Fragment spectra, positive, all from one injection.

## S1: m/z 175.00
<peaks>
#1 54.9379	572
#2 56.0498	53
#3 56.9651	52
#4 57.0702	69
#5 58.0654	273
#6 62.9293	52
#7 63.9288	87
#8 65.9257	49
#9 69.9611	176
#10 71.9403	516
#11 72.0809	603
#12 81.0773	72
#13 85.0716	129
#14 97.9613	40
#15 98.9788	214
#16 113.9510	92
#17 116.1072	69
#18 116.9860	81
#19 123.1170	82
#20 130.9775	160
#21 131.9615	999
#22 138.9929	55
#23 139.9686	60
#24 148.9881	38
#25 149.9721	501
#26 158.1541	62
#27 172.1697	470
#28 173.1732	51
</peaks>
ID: Reads as inorganic or metal-containing ion. RT 5.3 min.

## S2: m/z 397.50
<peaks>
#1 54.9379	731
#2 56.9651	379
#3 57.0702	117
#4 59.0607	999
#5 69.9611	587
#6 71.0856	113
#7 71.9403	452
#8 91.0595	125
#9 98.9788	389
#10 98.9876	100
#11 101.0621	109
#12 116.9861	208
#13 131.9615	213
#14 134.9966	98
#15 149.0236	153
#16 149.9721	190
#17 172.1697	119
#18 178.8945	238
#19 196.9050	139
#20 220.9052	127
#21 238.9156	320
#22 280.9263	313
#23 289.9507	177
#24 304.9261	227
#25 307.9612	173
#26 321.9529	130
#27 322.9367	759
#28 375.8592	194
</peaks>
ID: Reads as inorganic or metal-containing ion. RT 5.3 min.

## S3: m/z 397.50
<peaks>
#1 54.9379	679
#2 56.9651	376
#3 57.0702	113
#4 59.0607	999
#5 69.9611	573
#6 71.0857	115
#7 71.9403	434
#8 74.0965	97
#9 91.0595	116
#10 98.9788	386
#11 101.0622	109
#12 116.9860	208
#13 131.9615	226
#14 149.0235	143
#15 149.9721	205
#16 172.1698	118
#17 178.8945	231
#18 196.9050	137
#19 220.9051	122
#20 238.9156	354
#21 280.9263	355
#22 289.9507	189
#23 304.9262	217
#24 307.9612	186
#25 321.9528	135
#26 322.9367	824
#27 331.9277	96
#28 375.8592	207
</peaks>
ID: Reads as inorganic or metal-containing ion. This scan alone may not settle the call. RT 5.3 min.

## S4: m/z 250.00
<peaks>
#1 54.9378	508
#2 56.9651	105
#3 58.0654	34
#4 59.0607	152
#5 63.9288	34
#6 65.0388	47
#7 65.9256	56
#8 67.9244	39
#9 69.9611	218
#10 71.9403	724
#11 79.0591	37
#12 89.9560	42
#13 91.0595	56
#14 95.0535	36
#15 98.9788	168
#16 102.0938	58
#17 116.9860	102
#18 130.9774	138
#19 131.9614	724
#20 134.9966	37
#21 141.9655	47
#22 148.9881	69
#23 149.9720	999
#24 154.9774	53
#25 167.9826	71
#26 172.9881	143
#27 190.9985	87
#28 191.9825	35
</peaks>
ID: Reads as inorganic or metal-containing ion. RT 5.3 min.

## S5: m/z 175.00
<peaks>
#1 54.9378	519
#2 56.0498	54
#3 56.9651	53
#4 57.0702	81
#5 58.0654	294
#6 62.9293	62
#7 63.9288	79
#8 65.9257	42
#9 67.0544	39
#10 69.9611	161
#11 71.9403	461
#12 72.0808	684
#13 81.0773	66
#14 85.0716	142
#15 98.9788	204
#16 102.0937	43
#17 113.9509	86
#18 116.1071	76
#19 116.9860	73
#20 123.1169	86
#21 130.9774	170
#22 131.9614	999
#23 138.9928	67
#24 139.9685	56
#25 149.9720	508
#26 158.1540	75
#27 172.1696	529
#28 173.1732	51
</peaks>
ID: Reads as inorganic or metal-containing ion. RT 5.3 min.

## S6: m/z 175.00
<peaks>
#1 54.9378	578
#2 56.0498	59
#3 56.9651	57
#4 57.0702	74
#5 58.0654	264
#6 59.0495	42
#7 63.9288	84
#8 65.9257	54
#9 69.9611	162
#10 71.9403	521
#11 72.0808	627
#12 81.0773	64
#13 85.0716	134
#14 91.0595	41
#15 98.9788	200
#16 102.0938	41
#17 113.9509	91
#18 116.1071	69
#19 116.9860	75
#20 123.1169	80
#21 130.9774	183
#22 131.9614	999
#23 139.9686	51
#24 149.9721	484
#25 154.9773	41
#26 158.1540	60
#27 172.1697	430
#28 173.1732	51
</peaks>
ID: Reads as inorganic or metal-containing ion. RT 5.3 min.

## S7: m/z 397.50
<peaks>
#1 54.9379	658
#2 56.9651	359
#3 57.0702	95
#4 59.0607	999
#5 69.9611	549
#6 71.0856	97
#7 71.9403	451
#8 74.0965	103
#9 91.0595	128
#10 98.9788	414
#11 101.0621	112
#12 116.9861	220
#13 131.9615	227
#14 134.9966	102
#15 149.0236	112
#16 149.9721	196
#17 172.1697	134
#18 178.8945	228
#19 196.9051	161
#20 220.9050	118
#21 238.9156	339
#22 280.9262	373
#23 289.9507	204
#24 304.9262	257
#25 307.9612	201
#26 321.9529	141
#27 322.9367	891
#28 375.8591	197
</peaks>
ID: Reads as inorganic or metal-containing ion. RT 5.3 min.

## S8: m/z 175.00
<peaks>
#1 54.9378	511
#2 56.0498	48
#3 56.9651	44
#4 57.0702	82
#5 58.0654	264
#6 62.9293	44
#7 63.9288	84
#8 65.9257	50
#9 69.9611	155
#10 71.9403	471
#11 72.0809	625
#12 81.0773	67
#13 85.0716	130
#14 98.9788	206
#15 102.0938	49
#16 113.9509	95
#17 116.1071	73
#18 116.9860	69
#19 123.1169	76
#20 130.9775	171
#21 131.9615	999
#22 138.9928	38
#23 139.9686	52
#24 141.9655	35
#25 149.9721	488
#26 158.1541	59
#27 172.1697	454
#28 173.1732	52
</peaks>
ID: Reads as inorganic or metal-containing ion. RT 5.3 min.

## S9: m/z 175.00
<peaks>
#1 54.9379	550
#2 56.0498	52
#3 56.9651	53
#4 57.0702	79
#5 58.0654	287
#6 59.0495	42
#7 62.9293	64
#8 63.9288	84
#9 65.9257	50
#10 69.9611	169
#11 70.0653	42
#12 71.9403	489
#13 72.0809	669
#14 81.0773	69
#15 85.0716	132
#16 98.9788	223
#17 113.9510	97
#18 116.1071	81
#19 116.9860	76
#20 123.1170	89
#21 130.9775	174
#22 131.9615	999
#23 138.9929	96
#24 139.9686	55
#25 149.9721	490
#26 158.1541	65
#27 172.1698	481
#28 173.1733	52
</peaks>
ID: Reads as inorganic or metal-containing ion. RT 5.3 min.

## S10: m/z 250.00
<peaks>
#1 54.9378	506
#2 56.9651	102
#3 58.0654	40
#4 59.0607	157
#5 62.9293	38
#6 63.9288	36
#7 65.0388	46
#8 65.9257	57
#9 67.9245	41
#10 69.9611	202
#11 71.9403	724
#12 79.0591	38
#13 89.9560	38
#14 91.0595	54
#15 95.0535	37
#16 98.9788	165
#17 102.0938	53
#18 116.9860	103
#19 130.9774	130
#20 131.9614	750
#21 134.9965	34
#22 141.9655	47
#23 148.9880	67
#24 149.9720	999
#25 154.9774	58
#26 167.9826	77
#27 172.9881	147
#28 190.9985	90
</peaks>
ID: Reads as inorganic or metal-containing ion. RT 5.3 min.

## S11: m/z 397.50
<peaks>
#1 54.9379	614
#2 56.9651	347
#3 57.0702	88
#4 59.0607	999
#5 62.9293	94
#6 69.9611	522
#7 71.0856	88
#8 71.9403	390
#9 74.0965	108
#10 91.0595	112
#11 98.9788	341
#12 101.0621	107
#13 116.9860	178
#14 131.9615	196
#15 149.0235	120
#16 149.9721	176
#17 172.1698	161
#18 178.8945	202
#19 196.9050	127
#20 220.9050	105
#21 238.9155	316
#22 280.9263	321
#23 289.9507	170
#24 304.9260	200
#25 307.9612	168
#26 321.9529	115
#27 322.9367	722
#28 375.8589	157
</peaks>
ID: Reads as inorganic or metal-containing ion. This scan alone may not settle the call. RT 5.4 min.

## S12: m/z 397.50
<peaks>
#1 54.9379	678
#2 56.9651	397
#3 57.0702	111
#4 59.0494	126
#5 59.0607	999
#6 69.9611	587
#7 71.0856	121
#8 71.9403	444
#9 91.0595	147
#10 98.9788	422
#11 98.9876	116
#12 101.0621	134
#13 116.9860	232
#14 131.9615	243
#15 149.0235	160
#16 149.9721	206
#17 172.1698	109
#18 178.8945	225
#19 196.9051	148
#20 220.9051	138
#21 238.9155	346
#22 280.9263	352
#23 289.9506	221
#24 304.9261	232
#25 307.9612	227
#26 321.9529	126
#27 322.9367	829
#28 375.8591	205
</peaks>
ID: Reads as inorganic or metal-containing ion. RT 5.3 min.

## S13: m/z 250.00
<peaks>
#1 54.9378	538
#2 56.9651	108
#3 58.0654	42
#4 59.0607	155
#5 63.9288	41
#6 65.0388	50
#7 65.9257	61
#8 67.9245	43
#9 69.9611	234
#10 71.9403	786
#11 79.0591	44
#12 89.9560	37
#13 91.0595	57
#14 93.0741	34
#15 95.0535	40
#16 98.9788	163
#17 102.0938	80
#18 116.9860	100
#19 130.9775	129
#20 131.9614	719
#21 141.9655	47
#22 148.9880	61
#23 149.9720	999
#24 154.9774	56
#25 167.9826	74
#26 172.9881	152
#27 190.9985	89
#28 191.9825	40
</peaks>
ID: Reads as inorganic or metal-containing ion. RT 5.3 min.

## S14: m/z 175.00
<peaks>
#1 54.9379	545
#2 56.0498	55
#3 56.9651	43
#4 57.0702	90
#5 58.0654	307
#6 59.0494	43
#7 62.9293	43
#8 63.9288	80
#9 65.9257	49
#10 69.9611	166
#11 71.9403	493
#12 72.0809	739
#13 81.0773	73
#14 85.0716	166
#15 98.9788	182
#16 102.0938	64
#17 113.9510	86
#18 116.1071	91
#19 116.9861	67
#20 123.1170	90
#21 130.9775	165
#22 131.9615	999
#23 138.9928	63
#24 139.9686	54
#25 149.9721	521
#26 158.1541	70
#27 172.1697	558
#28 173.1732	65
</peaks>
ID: Reads as inorganic or metal-containing ion. RT 5.4 min.

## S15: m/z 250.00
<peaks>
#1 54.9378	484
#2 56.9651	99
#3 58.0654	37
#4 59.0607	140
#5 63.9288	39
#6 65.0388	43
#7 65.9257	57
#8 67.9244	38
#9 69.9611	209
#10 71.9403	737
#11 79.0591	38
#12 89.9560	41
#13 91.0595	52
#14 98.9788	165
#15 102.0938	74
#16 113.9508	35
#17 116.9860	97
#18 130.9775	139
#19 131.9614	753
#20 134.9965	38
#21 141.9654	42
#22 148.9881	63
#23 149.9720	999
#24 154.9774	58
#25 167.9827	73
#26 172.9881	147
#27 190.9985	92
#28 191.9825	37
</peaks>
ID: Reads as inorganic or metal-containing ion. RT 5.3 min.

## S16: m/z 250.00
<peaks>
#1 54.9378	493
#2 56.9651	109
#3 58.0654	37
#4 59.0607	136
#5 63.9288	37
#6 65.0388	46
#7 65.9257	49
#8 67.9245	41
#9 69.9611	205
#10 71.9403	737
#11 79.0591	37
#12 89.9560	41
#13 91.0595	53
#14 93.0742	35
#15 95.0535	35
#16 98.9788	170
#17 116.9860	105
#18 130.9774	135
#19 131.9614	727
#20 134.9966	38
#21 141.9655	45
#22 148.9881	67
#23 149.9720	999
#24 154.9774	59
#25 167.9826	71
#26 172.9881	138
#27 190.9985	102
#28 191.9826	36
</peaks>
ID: Reads as inorganic or metal-containing ion. RT 5.3 min.

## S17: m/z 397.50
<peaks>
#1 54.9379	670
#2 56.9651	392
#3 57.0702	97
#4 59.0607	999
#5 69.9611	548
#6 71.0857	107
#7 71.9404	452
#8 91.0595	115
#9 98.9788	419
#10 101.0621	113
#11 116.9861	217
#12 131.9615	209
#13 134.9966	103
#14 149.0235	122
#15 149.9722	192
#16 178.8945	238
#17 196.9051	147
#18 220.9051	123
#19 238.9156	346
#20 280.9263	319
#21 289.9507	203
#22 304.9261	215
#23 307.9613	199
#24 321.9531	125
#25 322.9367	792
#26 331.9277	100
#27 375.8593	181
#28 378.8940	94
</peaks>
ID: Reads as inorganic or metal-containing ion. RT 5.3 min.

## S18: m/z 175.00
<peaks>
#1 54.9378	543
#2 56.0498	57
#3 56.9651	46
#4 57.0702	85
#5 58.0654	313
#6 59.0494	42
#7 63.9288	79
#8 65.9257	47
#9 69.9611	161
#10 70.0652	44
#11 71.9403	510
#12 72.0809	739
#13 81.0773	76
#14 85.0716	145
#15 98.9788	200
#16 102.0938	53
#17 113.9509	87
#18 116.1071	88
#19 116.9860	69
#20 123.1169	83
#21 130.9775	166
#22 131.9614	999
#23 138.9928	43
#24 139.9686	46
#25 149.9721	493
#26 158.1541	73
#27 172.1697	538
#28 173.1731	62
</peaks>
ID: Reads as inorganic or metal-containing ion. RT 5.3 min.

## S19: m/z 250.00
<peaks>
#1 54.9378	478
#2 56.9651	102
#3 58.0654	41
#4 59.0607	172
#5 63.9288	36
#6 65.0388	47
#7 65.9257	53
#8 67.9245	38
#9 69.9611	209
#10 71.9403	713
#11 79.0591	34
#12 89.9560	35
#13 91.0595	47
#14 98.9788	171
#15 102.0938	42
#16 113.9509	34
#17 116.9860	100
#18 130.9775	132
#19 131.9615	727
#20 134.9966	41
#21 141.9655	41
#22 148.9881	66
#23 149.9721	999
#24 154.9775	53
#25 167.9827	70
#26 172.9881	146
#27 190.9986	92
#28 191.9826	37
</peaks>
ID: Reads as inorganic or metal-containing ion. RT 5.3 min.

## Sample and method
Study organism: Air samples (PM2.5)
Instrument: Q Exactive HF-X
Sample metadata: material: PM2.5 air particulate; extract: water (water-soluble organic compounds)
Dataset: MCOH LC-Orbitrap HRMS ESI+ WSOC Dataset
